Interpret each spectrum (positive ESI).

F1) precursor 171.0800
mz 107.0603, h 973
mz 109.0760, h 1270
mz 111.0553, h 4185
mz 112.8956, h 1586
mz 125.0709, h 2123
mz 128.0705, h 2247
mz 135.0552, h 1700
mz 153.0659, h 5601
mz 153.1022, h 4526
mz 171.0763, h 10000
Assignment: Not annotated. RT 17 s.

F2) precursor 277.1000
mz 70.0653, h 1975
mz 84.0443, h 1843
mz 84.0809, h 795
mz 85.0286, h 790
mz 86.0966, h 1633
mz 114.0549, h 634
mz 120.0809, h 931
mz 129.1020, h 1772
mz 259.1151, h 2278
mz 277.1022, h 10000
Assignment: Fragments with one fitting formula: 86.0966 C5H12N+, 84.0443 C4H6NO+, 70.0653 C4H8N+. Often a marker: 86.0966 (leucine or isoleucine immonium), 84.0443 (glutamate or glutamine fragment), 70.0653 (proline immonium); isomers are possible. RT 43 s.

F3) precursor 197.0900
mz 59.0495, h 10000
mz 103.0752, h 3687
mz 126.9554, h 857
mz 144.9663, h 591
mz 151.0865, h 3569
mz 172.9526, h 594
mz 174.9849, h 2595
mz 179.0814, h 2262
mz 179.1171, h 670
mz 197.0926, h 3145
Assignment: Fragments: 179.0814 C9H11N2O2+, 151.0865 C8H11N2O+, 103.0752 C5H11O2+, 59.0495 C3H7O+. Likely formula C9H12N2O3 ([M+H]+, ion C9H13N2O3+). RT 55 s.

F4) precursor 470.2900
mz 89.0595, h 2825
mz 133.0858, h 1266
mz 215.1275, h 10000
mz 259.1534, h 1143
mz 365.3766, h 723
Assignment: Fragments with one fitting formula: 133.0858 C6H13O3+, 89.0595 C4H9O2+. Often a marker: 89.0595 (polyethylene glycol unit); isomers are possible. RT 237 s.

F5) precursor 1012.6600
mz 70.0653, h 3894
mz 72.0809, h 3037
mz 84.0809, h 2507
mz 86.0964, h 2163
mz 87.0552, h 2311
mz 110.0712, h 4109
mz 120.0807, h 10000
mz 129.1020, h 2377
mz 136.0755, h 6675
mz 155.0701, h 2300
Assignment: Fragments with one fitting formula: 136.0755 C8H10NO+, 120.0807 C8H10N+, 110.0712 C5H8N3+. Often a marker: 136.0755 (tyrosine immonium), 120.0807 (phenylalanine immonium), 110.0712 (histidine immonium); isomers are possible. RT 266 s.

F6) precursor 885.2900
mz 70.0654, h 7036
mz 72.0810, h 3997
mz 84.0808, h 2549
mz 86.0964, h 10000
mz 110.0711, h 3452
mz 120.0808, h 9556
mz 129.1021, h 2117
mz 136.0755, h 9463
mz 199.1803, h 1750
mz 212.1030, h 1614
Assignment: Fragments with one fitting formula: 136.0755 C8H10NO+, 120.0808 C8H10N+, 86.0964 C5H12N+. Often a marker: 136.0755 (tyrosine immonium), 120.0808 (phenylalanine immonium), 86.0964 (leucine or isoleucine immonium); isomers are possible. RT 275 s.

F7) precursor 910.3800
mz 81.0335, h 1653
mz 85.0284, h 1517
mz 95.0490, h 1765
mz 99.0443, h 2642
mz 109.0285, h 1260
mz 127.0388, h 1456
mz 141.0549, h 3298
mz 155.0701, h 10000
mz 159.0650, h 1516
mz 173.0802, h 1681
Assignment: Fragments with one fitting formula: 155.0701 C8H11O3+, 141.0549 C7H9O3+, 99.0443 C5H7O2+. RT 279 s.

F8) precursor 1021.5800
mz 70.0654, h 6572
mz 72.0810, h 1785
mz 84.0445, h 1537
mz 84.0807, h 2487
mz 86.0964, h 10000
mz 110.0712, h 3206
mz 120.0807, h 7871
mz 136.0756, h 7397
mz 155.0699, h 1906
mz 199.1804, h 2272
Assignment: Fragments with one fitting formula: 136.0756 C8H10NO+, 120.0807 C8H10N+, 86.0964 C5H12N+. Often a marker: 136.0756 (tyrosine immonium), 120.0807 (phenylalanine immonium), 86.0964 (leucine or isoleucine immonium); isomers are possible. RT 284 s.

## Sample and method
Organism: Homo sapiens
MS platform: Q Exactive
Preparation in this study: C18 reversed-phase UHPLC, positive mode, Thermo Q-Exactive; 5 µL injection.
Study design: Human samples (likely saliva cortisol series) collected at several times of day and profiled by untargeted LC-MS as part of a SEED project. The design supports comparing collection time points within the same subject.
Method: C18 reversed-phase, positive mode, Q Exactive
Time: 19:00
Project: SEED - - part 1 Jan 2018
